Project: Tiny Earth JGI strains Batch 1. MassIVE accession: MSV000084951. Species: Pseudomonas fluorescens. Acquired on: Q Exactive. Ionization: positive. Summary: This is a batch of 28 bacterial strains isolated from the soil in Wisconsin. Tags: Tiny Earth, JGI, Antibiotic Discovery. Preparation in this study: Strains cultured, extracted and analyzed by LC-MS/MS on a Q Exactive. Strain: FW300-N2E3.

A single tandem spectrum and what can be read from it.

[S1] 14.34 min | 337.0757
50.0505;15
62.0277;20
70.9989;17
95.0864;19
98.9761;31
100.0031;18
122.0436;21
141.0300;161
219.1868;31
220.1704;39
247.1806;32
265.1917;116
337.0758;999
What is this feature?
Small ions: 141.0300 C5H5N2O3+, 100.0031 C3H2NO3+. No formula scored well. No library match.
